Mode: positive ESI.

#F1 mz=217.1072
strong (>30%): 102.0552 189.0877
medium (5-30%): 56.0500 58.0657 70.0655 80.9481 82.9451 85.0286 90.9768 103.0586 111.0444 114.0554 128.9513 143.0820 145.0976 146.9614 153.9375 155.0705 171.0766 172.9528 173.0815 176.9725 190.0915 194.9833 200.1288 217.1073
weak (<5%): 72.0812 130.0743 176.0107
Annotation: Best ion formula, uncertain: C10H17O5+. This spectrum alone may not be enough to confirm it. Much of the strong signal is not assigned to this ion. tR 2.3 min.

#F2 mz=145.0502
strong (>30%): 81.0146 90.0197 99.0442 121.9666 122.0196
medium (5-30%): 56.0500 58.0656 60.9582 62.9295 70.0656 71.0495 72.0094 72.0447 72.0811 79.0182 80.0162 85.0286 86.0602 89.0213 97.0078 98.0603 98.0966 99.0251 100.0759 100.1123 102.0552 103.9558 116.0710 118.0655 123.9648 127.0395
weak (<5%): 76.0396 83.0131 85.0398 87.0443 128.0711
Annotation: The ion is C6H9O4+. Much of the strong signal is not assigned to this ion. tR 3.8 min.

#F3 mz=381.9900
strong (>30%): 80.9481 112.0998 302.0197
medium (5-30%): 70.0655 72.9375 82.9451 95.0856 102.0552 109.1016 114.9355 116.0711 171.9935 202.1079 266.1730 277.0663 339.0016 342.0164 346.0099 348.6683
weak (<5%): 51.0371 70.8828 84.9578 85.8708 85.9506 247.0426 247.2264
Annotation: Reads as iron adduct ion (FeC13H12NO9+). (p = 0.66). tR 3.5 min.

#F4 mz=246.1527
strong (>30%): 81.0701 [C6H9+] 87.0264 [C4H7S+] 142.1595 [C9H20N+] 200.1475 [C11H22NS+ loss of CH2O2] 229.1260 [C12H21O2S+ loss of NH3] 246.1525 [precursor]
medium (5-30%): 55.0184 [C3H3O+] 55.0548 [C4H7+] 57.0704 [C4H9+ from *CCCC] 58.9955 [C2H3S+] 67.0546 [C5H7+] 69.0703 [C5H9+] 76.0218 [C2H6NS+] 83.0857 [C6H11+] 86.9900 [C3H3OS+] 88.0394 [C3H6NO2+] 101.0422 [C5H9S+] 105.0007 [C3H5O2S+] 116.0532 [C5H10NS+] 123.1172 [C9H15+] 124.0874 143.1629 157.1049 [C9H17S+ loss of C3H7NO2] 227.1839 230.1293
weak (<5%): 82.0734 88.0217 88.0758 95.0855 97.1012 [C7H13+] 99.0263 106.0865 115.0580 181.1785 183.1207 [C11H19S+ loss of CH5NO2] 201.1509
Annotation: [M+H]+ of C12H23NO2S, probably 2-octyl-1,3-thiazolidine-4-carboxylic acid, CCCCCCCCC1NC(C(=O)O)CS1. (p = 0.70). tR 3.7 min.
Candidates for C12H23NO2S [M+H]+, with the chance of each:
- 2-octyl-1,3-thiazolidine-4-carboxylic acid, CCCCCCCCC1NC(C(=O)O)CS1 70%
- other 30%

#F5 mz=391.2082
strong (>30%): 149.0237 [C8H5O3+] 221.1151 [C11H18NaO3+]
medium (5-30%): 71.0858 [C5H11+] 90.9767 222.1188 278.1910 391.2095 [precursor]
weak (<5%): 57.0704 80.0235 80.9480 95.0859 109.0651 133.0626 135.0807 136.0501 167.0344 172.9050 193.0845 [C9H14NaO3+] 233.1329 236.8640 279.1938
Annotation: C20H32NaO6+; most likely C20H32O6 as [M+Na]+. No structure assigned. (p = 0.88). tR 3.7 min.

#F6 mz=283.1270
strong (>30%): 152.0322 [C5H7NNaO3+] 154.0843 [C6H13NNaO2+] 158.9968 261.0552 265.1163 [C11H18N2NaO4+ loss of H2O] 283.1270 [precursor]
medium (5-30%): 57.0704 [C4H9+] 69.0701 [C5H9+] 80.9482 81.0701 [C6H9+] 84.9598 98.9755 107.0855 [C8H11+] 116.9863 144.9813 162.9915 170.0428 [C5H9NNaO4+] 177.0074 215.0497 231.8995 234.0645 238.1053 [C10H17NNaO4+ loss of CH3NO] 247.1050 265.0236 266.1006 [C11H17NNaO5+ loss of NH3] 279.0656
weak (<5%): 56.9654 72.9375 83.0858 [C6H11+] 88.0218 93.0701 [C7H9+] 113.9639 223.0128 236.2227 241.0688 259.8959
Annotation: [M+Na]+ of C11H20N2O5; a weak lead is gamma-Glutamylleucine, CC(C)CC(NC(=O)CCC(N)C(=O)O)C(=O)O or something close to it. Likely class: Carboxylic acids and derivatives. (p = 0.50). tR 1.1 min.
Candidates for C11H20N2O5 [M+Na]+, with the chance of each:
- gamma-Glutamylleucine, CC(C)CC(NC(=O)CCC(N)C(=O)O)C(=O)O 16%
- 2-[[(4S)-4-amino-4-carboxybutanoyl]amino]hexanoic acid, CCCCC(NC(=O)CCC(N)C(=O)O)C(=O)O 6%
- gamma-Glu-Ile, CCC(C)C(NC(=O)CCC(N)C(=O)O)C(=O)O 3%
- other 75%

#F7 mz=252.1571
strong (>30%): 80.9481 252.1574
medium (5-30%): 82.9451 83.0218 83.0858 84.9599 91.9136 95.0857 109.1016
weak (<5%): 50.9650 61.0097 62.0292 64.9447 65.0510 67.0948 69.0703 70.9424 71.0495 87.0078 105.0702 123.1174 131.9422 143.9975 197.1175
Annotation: The ion is C12H23NNaO3+. Another ion of the same compound would help confirm this. tR 3.3 min.

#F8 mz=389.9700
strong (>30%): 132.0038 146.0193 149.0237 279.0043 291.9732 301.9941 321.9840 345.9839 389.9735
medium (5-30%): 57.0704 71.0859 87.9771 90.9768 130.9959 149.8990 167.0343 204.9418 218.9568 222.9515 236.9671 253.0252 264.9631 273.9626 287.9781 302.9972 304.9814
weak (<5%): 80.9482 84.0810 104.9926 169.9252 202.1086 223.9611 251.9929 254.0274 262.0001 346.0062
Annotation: By mass alone: 71.0859 C5H11+, 57.0704 C4H9+. tR 2.4 min.

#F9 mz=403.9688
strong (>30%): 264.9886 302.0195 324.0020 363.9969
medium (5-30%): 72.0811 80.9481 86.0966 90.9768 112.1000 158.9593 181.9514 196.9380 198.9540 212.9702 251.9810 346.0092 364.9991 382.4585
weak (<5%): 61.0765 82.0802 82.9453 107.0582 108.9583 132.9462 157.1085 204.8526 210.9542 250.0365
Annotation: Losses from the precursor: HPO3 to 324.0020. By mass alone: 86.0966 C5H12N+, 72.0811 C4H10N+. tR 2.2 min.

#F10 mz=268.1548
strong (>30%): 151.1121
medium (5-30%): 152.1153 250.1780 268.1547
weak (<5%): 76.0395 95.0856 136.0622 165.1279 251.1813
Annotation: Ranked ion formulas (unconfirmed): C14H22NO4+ (61% of fragment height). tR 4.0 min.

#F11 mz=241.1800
strong (>30%): 71.0496 [C4H7O+] 123.0446 [C7H7O2+] 133.0654 137.0968 [C9H13O+] 159.9694 177.9803 205.1595 [C14H21O+ loss of 2 H2O] 223.1698 [C14H23O2+ loss of H2O]
medium (5-30%): 67.0547 [C5H7+] 80.9482 81.0702 [C6H9+] 93.0701 [C7H9+] 95.0858 [C7H11+] 105.0701 [C8H9+] 107.0495 [C7H7O+] 107.0858 [C8H11+] 109.1017 [C8H13+] 119.0860 [C9H11+] 121.1017 [C9H13+] 125.0967 [C8H13O+] 131.9749 133.1019 135.1174 [C10H15+] 145.1017 [C11H13+ loss of C3H12O3] 149.9852 161.1327 [C12H17+ loss of C2H8O3] 177.1642 [C13H21+ loss of CH2O2 + H2O] 178.9757 187.1490 [C14H19+ loss of 3 H2O] 200.9965 206.1628 224.1730
weak (<5%): 72.0812 97.0650 [C6H9O+] 99.0807 [C6H11O+] 163.1121 [C11H15O+ loss of C3H10O2]
Annotation: C14H25O3+; most likely C14H24O3 as [M+H]+. No structure assigned. (p = 0.72). tR 3.2 min.

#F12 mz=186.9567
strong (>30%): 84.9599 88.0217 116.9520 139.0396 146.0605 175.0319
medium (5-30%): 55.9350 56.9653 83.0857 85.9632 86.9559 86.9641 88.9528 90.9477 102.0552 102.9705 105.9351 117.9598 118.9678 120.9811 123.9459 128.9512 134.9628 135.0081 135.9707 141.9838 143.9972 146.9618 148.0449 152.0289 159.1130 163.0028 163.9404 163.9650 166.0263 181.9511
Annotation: No annotation. tR 1.8 min.

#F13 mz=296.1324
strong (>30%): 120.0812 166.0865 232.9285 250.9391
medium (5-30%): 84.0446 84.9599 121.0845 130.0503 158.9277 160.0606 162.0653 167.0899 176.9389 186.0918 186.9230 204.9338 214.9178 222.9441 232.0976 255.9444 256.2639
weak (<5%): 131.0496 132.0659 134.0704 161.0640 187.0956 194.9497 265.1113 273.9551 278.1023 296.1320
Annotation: By mass alone: 130.0503 C5H8NO3+, 120.0812 C8H10N+, 84.0446 C4H6NO+. tR 1.5 min.

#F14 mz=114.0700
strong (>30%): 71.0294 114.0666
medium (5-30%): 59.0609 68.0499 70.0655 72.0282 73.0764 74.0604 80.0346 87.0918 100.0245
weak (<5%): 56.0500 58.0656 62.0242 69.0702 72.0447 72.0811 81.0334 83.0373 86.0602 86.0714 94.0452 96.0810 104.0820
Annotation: Unassigned. tR 4.6 min.

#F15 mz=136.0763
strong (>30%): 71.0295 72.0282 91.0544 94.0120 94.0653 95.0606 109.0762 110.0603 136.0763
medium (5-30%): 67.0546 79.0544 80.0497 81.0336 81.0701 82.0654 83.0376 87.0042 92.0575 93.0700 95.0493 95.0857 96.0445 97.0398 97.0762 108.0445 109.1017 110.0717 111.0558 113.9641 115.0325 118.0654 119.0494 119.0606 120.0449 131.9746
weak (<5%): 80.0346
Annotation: The ion is C8H10NO+. tR 3.4 min.

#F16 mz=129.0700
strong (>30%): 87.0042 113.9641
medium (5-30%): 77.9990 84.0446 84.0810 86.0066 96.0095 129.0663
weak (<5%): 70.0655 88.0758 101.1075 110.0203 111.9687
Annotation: Unassigned. tR 2.5 min.

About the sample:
Organism: Mus musculus
Acquired on: Q Exactive
Preparation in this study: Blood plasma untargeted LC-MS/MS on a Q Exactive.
Time: 10 weeks
Material: blood plasma
Title: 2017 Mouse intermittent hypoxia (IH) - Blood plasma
